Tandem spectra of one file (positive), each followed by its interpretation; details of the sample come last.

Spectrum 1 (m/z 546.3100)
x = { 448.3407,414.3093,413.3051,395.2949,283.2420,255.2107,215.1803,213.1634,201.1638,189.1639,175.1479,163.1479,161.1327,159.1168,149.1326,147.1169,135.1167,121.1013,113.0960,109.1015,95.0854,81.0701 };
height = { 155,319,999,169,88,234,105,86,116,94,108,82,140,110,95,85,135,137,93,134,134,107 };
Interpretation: Low-mass fragments fit 161.1327 C12H17+, 135.1167 C10H15+, 121.1013 C9H13+, 109.1015 C8H13+, 95.0854 C7H11+. Eluted at 4.7 min.

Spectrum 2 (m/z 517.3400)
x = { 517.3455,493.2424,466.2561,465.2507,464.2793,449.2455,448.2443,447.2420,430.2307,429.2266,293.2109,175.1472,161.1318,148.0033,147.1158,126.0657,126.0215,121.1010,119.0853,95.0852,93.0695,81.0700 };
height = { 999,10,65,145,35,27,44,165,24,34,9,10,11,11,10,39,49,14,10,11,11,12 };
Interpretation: Low-mass fragments fit 126.0657 C5H8N3O+, 121.1010 C9H13+, 95.0852 C7H11+, 93.0695 C7H9+, 81.0700 C6H9+. Eluted at 4.8 min.

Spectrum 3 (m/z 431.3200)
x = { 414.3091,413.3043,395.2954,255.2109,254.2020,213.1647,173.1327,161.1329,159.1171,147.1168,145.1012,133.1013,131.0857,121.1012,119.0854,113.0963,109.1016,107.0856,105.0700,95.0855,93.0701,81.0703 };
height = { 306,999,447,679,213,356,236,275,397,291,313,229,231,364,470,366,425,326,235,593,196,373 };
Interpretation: Low-mass fragments fit 159.1171 C12H15+, 119.0854 C9H11+, 109.1016 C8H13+, 95.0855 C7H11+, 81.0703 C6H9+. Eluted at 4.7 min.

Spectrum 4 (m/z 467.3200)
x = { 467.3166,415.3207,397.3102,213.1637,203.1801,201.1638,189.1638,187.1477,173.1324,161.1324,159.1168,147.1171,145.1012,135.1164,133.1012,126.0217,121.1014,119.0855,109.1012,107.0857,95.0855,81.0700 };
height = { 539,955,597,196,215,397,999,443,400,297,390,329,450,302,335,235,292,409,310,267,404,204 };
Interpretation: Low-mass fragments fit 173.1324 C13H17+, 159.1168 C12H15+, 145.1012 C11H13+, 119.0855 C9H11+, 95.0855 C7H11+. Candidate ion formulas, none certain: C27H47O4S+, score 0.55. Eluted at 4.6 min.

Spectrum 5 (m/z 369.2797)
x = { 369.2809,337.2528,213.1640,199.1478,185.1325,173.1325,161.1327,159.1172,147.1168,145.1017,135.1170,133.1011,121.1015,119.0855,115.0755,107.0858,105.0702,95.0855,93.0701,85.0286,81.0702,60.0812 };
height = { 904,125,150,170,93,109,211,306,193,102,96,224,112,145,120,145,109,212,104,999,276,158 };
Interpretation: Losses from the precursor: CH4O to 337.2528. C25H37O2+; most likely C25H40O4 as [M+H-2H2O]+. No structure assigned. Confidence 0.74. Eluted at 4.6 min.

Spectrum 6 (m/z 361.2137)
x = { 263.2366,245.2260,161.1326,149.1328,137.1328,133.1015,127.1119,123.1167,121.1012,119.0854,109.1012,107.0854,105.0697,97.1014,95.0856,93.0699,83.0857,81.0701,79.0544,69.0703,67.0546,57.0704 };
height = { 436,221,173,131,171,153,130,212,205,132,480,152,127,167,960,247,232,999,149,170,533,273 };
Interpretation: Losses from the precursor: H3PO4 to 263.2366. Low-mass fragments fit 109.1012 C8H13+, 95.0856 C7H11+, 81.0701 C6H9+, 67.0546 C5H7+, 57.0704 C4H9+. Candidate ion formulas, none certain: C18H34O5P+, score 0.15; C20H29N2O4+, score 0.09. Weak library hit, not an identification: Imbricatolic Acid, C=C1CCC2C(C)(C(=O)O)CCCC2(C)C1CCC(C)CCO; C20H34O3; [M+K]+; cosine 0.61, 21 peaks. Eluted at 4.6 min.

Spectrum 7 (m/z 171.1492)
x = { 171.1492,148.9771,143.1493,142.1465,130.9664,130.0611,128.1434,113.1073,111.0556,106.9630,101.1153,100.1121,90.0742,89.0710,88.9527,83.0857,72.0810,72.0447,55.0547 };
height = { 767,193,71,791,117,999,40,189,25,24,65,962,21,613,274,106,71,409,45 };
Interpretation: C9H19N2O+; most likely C9H18N2O as [M+H]+. No structure assigned. Confidence 0.81. Eluted at 4.7 min.
Structure candidates for C9H18N2O [M+H]+, most likely first: 2-amino-N-cyclohexylpropanamide, CC(N)C(=O)NC1CCCCC1: 0.25 | 1-Cyclohexyl-3-ethylurea, CCNC(=O)NC1CCCCC1: 0.12 | none of these: 0.63

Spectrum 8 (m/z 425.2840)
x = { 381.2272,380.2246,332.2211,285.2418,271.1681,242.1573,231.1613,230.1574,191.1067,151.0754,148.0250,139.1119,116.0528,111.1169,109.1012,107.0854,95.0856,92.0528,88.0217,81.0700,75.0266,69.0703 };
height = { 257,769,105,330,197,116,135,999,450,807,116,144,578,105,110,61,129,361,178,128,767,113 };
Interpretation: Losses from the precursor: C2H7N to 380.2246. Low-mass fragments fit 111.1169 C8H15+, 109.1012 C8H13+, 95.0856 C7H11+, 81.0700 C6H9+, 69.0703 C5H9+. Candidate ion formulas, none certain: C23H41N2O3S+, score 0.15. Eluted at 4.7 min.

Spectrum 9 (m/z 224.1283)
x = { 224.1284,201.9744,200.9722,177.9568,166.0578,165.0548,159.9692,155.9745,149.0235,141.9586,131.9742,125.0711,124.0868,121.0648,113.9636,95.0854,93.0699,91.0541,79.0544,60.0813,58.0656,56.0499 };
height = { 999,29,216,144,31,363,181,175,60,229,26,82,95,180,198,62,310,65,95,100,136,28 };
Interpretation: Losses from the precursor: C3H9N to 165.0548, C5H7NO3 to 95.0854. Ion formula probably C12H18NO3+. Eluted at 4.6 min.

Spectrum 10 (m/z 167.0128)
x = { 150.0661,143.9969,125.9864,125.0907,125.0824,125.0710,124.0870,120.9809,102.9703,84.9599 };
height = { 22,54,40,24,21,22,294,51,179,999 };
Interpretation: Probably not a sample metabolite as such: calcium adduct ion, CaC5H7N2O2+. Confidence 0.89. Eluted at 4.8 min.

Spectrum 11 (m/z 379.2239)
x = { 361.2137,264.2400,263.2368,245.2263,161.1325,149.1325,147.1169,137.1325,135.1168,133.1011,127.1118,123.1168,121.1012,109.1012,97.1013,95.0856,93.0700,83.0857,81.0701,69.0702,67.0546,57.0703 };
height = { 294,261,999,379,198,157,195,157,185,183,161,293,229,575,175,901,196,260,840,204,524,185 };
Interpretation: Losses from the precursor: H2O to 361.2137. C18H36O6P+; most likely C18H35O6P as [M+H]+. No structure assigned. This ion alone may not settle the call. Confidence 0.82. Eluted at 4.6 min.

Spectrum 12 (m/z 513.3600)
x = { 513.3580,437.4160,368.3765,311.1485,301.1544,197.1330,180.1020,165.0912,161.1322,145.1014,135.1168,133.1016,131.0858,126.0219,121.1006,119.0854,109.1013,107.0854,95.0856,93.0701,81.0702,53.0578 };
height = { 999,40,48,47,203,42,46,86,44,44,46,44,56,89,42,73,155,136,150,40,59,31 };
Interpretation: Ion formula probably C32H49O5+. A better scan would help confirm this. Confidence 0.74. Eluted at 4.6 min.

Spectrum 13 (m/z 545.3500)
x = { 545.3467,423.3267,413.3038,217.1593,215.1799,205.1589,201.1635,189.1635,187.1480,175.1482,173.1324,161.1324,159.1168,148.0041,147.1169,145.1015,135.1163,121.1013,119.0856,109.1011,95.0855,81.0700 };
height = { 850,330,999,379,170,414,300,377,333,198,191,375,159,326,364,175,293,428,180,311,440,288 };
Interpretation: Low-mass fragments fit 161.1324 C12H17+, 147.1169 C11H15+, 121.1013 C9H13+, 109.1011 C8H13+, 95.0855 C7H11+. Candidate ion formulas, none certain: C32H49O7+, score 0.50. The first would be C32H48O7 as [M+H]+. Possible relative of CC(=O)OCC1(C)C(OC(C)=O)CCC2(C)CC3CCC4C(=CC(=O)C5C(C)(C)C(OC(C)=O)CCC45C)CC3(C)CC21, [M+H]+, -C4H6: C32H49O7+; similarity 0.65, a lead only. Eluted at 4.7 min.

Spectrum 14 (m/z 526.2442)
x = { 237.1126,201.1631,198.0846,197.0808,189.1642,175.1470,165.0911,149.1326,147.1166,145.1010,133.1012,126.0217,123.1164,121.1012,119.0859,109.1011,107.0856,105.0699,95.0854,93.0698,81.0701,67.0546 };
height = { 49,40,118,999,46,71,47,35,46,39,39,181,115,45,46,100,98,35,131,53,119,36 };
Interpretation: Ion formula probably C26H40NO8S+. A better scan would help confirm this. Confidence 0.69. Eluted at 4.6 min.
Structure candidates for C26H39NO8S [M+H]+, most likely first: COc1c(O)c(C)c(CC=C(C)CCC=C(C)CCC=C(C)C(=O)NCCS(=O)(=O)O)c(O)c1OC (in silico): 0.10 | none of these: 0.90

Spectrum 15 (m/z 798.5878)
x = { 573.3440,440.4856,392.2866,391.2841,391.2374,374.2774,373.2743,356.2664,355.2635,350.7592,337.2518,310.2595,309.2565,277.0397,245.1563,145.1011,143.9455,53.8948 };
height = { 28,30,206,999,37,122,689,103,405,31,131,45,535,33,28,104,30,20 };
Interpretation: Likely 12-Ketolithocholic acid, CC(CCC(=O)O)C1CCC2C3CCC4CC(O)CCC4(C)C3CC(=O)C12C or a close isomer (C24H38O4, [2M+NH4]+). This ion alone may not settle the call. Confidence 0.77. Eluted at 4.8 min.

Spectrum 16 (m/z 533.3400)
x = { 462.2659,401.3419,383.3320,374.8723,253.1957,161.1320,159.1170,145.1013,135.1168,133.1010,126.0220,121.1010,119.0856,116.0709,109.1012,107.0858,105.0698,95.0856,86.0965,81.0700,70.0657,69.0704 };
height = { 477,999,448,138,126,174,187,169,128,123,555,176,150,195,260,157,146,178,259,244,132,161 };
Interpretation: Low-mass fragments fit 159.1170 C12H15+, 116.0709 C5H10NO2+, 109.1012 C8H13+, 86.0965 C5H12N+, 81.0700 C6H9+. Candidate ion formulas, none certain: C30H49N2O4S+, score 0.20. Eluted at 4.6 min.

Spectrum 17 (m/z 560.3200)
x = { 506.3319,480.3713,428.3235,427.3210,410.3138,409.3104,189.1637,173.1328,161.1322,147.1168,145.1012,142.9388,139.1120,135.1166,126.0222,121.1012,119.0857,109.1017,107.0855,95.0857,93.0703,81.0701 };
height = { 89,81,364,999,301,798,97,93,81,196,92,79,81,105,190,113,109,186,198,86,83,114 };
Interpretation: Composition C28H50NO8S+; not identified further. Eluted at 4.6 min.

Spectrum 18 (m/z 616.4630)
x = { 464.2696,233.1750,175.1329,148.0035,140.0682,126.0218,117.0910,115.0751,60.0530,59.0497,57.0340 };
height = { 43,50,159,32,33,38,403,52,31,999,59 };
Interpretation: Likely PPG (10), CC(O)COC(C)COC(C)COC(C)COC(C)COC(C)COC(C)COC(C)COC(C)COC(C)CO (C30H62O11, [M+NH4]+). Class: Organooxygen compounds. Confidence 0.81. Eluted at 4.6 min.
Structure candidates for C30H62O11 [M+NH4]+, most likely first: PPG (10), CC(O)COC(C)COC(C)COC(C)COC(C)COC(C)COC(C)COC(C)COC(C)COC(C)CO: 0.81 | CC(O)COC(C)COC(C)COC(C)COC(C)COCC(C)OCC(C)OCC(C)OCC(C)OCC(C)O: 0.06 | none of these: 0.13

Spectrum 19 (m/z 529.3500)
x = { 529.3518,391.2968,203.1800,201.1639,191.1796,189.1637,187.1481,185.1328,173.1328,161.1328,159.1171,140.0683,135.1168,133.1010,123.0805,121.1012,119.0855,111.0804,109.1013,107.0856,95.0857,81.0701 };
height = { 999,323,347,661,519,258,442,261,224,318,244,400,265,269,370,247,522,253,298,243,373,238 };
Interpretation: Low-mass fragments fit 161.1328 C12H17+, 133.1010 C10H13+, 119.0855 C9H11+, 109.1013 C8H13+, 95.0857 C7H11+. Candidate ion formulas, none certain: C27H49N2O8+, score 0.21; C30H50NaO6+, score 0.20. Eluted at 4.8 min.

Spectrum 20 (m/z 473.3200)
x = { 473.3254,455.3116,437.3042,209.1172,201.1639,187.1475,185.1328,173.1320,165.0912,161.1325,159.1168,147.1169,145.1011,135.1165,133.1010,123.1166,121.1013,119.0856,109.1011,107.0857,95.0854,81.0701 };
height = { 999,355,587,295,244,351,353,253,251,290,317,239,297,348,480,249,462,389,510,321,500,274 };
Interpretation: Losses from the precursor: H2O to 455.3116. Low-mass fragments fit 133.1010 C10H13+, 121.1013 C9H13+, 119.0856 C9H11+, 109.1011 C8H13+, 95.0854 C7H11+. Candidate ion formulas, none certain: C24H45N2O7+, score 0.32. Eluted at 4.7 min.

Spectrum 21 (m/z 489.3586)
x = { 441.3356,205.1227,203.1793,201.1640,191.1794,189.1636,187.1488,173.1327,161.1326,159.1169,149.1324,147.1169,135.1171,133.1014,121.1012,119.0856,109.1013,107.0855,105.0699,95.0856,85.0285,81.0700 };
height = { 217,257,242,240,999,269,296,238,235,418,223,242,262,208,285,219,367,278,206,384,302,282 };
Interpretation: C30H49O5+; most likely C30H48O5 as [M+H]+. No structure assigned. Confidence 0.83. Eluted at 4.7 min.

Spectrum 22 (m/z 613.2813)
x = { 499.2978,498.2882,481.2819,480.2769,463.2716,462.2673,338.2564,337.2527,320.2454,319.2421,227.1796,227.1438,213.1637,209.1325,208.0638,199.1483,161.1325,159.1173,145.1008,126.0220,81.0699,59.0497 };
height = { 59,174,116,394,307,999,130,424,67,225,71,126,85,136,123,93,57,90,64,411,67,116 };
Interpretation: Tentatively 3-Sulfocholyltaurine, CC(CCC(=O)NCCS(=O)(=O)O)C1CCC2C3C(O)CC4CC(OS(=O)(=O)O)CCC4(C)C3CC(O)C12C or a related isomer (C26H45NO10S2, [M+NH4]+). Class: Steroids and steroid derivatives. Confidence 0.52. Eluted at 4.7 min.
Structure candidates for C26H45NO10S2 [M+NH4]+, most likely first: 3-Sulfocholyltaurine, CC(CCC(=O)NCCS(=O)(=O)O)C1CCC2C3C(O)CC4CC(OS(=O)(=O)O)CCC4(C)C3CC(O)C12C: 0.28 | CC(CCC(=O)NCCS(=O)(=O)O)C1CCC2C3C(OS(=O)(=O)O)CC4CC(O)CCC4(C)C3CC(O)C12C: 0.14 | CC(CCC(=O)NCCS(=O)(=O)O)C1CCC2C3C(O)CC4CC(O)CCC4(C)C3CC(OS(=O)(=O)O)C12C (in silico): 0.03 | none of these: 0.55

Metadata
Source: Mus musculus
MS platform: Q Exactive
Preparation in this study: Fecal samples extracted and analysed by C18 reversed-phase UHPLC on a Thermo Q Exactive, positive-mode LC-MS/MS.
Method: C18 RP UHPLC, Q Exactive, positive mode
Treatment: control (no sleep disruption)
Latitude and longitude as deposited: 42.06 N, 87.67 W
Strain: C57BL/6N
Medium: high-fat diet
Material: feces
Time: day 4 of sleep disruption
Dataset: ONR MouseStudy
Keywords: Sleep Disruption
Repository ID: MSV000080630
